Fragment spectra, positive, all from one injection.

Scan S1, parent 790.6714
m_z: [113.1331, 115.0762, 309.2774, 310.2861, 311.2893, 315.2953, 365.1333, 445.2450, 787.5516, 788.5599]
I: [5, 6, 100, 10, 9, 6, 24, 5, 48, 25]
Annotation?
Best ion formula, uncertain: C45H92NO9+. A better scan would help confirm this. Elutes at 10.2 min.
Chance of each structure for C45H88O9 [M+NH4]+: CCCCCCCCC=CCCCCCCCC(=O)OCCOCCOCCOCCOCCOCCOCCOCCCCCCCCCCCCC (in silico), p=13%; something else, p=87%

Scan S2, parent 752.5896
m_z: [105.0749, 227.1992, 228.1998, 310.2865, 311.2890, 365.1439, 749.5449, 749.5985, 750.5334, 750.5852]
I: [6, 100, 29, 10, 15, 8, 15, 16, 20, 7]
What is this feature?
Best ion formula, uncertain: C40H82NO11+. A better scan would help confirm this. Elutes at 10.5 min.
Chance of each structure for C40H78O11 [M+NH4]+: CCCCCCCCCCCC(=O)OCCOCCOCCOCCOCCOCCOCCOCCOC(=O)CCCCCCCCCCC, p=42%; something else, p=58%

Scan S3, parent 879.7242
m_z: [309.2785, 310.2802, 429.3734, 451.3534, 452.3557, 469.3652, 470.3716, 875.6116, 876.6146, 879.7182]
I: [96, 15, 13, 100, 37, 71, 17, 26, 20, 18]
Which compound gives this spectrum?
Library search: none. Formula: undetermined. Elutes at 10.1 min.

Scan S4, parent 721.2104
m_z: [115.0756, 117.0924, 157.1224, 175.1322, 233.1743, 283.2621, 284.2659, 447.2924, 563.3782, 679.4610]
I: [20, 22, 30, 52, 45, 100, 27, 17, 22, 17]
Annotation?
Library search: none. Formula: undetermined. By mass alone: 157.1224 C9H17O2+, 115.0756 C6H11O2+. Elutes at 10.5 min.

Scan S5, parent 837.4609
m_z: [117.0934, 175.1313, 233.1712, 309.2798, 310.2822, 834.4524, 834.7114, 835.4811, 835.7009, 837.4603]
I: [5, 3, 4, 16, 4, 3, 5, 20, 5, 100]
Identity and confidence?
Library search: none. Formula: undetermined. Elutes at 10.1 min.

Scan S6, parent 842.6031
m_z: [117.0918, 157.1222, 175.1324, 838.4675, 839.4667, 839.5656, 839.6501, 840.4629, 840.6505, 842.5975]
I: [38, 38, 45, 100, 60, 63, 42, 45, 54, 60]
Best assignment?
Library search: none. Formula: undetermined. By mass alone: 157.1222 C9H17O2+. Elutes at 10.1 min.

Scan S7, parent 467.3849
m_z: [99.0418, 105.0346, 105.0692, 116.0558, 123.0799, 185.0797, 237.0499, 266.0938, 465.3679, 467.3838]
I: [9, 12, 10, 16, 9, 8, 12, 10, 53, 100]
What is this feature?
Best ion formula, uncertain: C30H52NaO2+. A better scan would help confirm this. Elutes at 10.1 min.

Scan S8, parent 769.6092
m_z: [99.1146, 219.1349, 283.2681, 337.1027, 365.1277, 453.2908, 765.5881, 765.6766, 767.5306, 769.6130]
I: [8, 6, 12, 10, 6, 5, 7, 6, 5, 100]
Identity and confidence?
Best ion formula, uncertain: C43H86NaO9+. Another ion of the same compound would help confirm this. Elutes at 10.3 min.

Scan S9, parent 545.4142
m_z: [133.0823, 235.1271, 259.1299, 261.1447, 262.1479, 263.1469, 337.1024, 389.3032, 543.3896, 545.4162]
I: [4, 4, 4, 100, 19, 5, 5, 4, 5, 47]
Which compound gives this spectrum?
Main product ions: 261.1447 C14H22NaO3+, 259.1299 C14H20NaO3+. Ion C32H58NaO5+, likely [M+Na]+ of C32H58O5; structure open. Elutes at 10.4 min.
Chance of each structure for C32H58O5 [M+Na]+: CCCCCCCCCCCCCCCCCC(=O)OC1CCC(C)C23OC(C)C(CC(O)C12C)C3O (in silico), p=4%; CCCCCCCCCCCCCCCCCC(=O)OC1CCC(O)C2CC(=O)OC(C)CCCCC12 (in silico), p=3%; CCCCCCCCCCCCCCCCCOC1OC2OC3(C)CCC4C(C)CCC(C1C)C24OO3 (in silico), p=3%; something else, p=90%

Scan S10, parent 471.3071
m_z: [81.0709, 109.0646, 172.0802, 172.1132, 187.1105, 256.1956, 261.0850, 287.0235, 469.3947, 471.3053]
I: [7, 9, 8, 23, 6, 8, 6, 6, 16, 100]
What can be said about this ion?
Best ion formula, uncertain: C27H44NaO5+. Another ion of the same compound would help confirm this. Elutes at 10.1 min.

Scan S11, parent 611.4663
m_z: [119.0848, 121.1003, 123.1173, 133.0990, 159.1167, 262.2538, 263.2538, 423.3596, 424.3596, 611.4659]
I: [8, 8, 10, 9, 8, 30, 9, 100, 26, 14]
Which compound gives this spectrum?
Main product ions: 423.3596 C30H47O+, 123.1173 C9H15+, 119.0848 C9H11+. Best ion formula, uncertain: C39H63O5+. Elutes at 10.3 min.

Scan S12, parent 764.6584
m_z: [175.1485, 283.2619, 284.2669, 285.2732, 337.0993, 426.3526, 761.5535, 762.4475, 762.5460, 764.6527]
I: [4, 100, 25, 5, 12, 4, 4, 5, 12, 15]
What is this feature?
Assigned ions: 283.2619 C18H35O2+, 175.1485 C13H19+. Best ion formula, uncertain: C43H90NO9+. Elutes at 10.3 min.
Chance of each structure for C43H86O9 [M+NH4]+: CCCCCCCCCCCCCCCC(=O)OCCOCCOCCOCCOCCOCCOCCOCCCCCCCCCCCCC, p=54%; something else, p=46%

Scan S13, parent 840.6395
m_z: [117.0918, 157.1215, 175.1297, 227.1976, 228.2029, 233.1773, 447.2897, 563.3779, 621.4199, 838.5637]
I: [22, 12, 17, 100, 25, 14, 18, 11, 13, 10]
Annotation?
The ion is C44H90NO13+. A better scan would help confirm this. Elutes at 10.4 min.

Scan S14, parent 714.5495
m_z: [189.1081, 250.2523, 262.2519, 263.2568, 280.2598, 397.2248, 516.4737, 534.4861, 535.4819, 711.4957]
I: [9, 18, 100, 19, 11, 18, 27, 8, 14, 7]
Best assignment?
Main product ions: 534.4861 C34H64NO3+, 262.2519 C18H32N+, 250.2523 C17H32N+. Ion C40H76NO9+, likely [M+H]+ of C40H75NO9; structure open. Likely class: Sphingolipids. Elutes at 10.0 min.

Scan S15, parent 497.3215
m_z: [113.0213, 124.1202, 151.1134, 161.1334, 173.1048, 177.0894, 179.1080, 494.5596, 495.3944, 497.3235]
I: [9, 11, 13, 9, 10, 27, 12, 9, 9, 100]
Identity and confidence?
Best ion formula, uncertain: C29H46NaO5+. Another ion of the same compound would help confirm this. Elutes at 10.2 min.

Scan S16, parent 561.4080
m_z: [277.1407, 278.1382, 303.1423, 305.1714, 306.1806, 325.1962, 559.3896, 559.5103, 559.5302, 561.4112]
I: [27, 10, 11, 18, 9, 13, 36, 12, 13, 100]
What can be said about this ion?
Best ion formula, uncertain: C32H58NaO6+. A better scan would help confirm this. Elutes at 10.3 min.

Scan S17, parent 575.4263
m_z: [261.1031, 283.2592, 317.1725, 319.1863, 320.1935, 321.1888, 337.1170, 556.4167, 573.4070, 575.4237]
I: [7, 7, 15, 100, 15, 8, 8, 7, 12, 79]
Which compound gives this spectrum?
Assigned ions: 319.1863 C17H28NaO4+, 317.1725 C17H26NaO4+. Best ion formula, uncertain: C33H60NaO6+. Elutes at 10.3 min.

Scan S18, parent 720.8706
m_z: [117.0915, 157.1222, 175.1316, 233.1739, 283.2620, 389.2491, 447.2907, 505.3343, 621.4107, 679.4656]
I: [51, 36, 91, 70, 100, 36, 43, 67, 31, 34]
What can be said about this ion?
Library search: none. Formula: undetermined. By mass alone: 157.1222 C9H17O2+, 117.0915 C6H13O2+. Elutes at 10.2 min.

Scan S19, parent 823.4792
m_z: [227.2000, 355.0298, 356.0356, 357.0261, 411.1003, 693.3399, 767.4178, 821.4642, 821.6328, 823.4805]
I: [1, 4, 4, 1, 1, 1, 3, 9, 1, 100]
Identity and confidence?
Best ion formula, uncertain: C42H72NaO14+. A better scan would help confirm this. Elutes at 10.2 min.

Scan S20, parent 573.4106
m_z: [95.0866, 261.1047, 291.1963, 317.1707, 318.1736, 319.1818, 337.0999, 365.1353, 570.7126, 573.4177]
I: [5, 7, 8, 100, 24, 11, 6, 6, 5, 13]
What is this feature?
Best ion formula, uncertain: C33H58NaO6+. A better scan would help confirm this. Elutes at 10.2 min.

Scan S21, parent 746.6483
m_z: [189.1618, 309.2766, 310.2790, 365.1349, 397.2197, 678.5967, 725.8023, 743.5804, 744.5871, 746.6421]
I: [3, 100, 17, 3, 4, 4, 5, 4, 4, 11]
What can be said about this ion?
Best ion formula, uncertain: C43H88NO8+. Another ion of the same compound would help confirm this. Elutes at 10.6 min.

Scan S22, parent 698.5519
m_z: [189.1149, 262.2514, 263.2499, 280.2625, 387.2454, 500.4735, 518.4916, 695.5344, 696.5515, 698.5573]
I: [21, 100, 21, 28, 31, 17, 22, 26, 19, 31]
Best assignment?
Assigned ions: 518.4916 C34H64NO2+, 280.2625 C18H34NO+, 262.2514 C18H32N+. Likely the lipid HexCer 34:2;O2 (C40H75NO8, [M+H]+). Elutes at 10.4 min.

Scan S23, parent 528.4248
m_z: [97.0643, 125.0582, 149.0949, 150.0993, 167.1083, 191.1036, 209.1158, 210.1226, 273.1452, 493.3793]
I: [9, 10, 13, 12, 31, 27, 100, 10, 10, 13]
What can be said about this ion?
Ion C30H58NO6+, likely [M+NH4]+ of C30H54O6; structure open. A better scan would help confirm this. Elutes at 10.0 min.

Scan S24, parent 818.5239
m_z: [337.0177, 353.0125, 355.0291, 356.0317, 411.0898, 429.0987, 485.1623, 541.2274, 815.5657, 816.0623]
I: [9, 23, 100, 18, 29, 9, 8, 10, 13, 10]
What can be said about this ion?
Best ion formula, uncertain: C42H76NO14+. Another ion of the same compound would help confirm this. Elutes at 10.1 min.

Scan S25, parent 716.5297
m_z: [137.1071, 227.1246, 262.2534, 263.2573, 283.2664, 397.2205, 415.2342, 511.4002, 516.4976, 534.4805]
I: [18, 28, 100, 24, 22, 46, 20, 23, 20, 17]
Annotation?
Best ion formula, uncertain: C39H74NO10+. A better scan would help confirm this. Elutes at 10.1 min.

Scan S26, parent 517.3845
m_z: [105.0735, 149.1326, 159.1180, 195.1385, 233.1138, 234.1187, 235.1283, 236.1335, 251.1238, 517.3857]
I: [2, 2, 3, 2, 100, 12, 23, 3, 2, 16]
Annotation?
Best ion formula, uncertain: C30H54NaO5+. Another ion of the same compound would help confirm this. Elutes at 10.3 min.

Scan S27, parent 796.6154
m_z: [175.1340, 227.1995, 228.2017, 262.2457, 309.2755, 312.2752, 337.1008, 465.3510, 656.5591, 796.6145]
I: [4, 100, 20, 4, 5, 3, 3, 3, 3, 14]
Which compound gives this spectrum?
Best ion formula, uncertain: C42H86NO12+. A better scan would help confirm this. Elutes at 10.5 min.
Chance of each structure for C42H82O12 [M+NH4]+: CCCCCCCCCCCC(=O)OCCOCCOCCOCCOCCOCCOCCOCCOCCOC(=O)CCCCCCCCCCC, p=38%; something else, p=62%

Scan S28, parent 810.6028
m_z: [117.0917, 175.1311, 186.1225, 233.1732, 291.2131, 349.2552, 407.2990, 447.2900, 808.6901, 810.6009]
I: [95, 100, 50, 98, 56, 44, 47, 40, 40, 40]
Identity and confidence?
Best ion formula, uncertain: C46H85NO8P+. A better scan would help confirm this. Elutes at 9.9 min.

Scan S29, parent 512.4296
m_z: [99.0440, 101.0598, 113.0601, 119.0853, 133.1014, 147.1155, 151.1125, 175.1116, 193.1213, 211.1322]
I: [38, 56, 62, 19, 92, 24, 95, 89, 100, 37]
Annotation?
Ion C30H58NO5+, likely [M+NH4]+ of C30H54O5; structure open. A better scan would help confirm this. Elutes at 10.3 min.

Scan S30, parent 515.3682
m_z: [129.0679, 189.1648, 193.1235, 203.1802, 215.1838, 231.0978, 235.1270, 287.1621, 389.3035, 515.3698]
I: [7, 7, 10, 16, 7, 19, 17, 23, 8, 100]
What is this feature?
Best ion formula, uncertain: C30H52NaO5+. A better scan would help confirm this. Elutes at 10.5 min.

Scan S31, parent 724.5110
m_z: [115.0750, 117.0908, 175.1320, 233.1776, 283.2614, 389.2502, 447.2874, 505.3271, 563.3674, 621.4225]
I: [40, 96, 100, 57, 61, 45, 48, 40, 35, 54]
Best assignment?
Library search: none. Formula: undetermined. By mass alone: 117.0908 C6H13O2+, 115.0750 C6H11O2+. Elutes at 10.2 min.

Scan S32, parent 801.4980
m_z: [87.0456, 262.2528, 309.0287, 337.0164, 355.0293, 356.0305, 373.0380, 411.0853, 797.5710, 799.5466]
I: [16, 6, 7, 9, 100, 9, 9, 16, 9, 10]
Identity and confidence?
Best ion formula, uncertain: C42H73O14+. A better scan would help confirm this. Elutes at 10.1 min.

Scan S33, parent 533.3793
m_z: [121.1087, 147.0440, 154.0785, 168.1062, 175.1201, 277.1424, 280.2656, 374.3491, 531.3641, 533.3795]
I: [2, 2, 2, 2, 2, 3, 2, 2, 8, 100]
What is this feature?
Best ion formula, uncertain: C30H54NaO6+. Another ion of the same compound would help confirm this. Elutes at 10.0 min.

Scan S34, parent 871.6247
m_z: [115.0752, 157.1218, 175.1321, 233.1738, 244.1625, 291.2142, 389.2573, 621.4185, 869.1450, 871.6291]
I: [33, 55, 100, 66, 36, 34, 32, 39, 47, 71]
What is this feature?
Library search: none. Formula: undetermined. By mass alone: 157.1218 C9H17O2+, 115.0752 C6H11O2+. Elutes at 10.4 min.

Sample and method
Source: Homo sapiens
Mass spectrometer: maXis
Study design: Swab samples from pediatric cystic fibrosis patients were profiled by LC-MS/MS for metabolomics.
Clinical group: pediatric cystic fibrosis
Method: maXis LC-MS/MS
Study: Pediatric CF samples
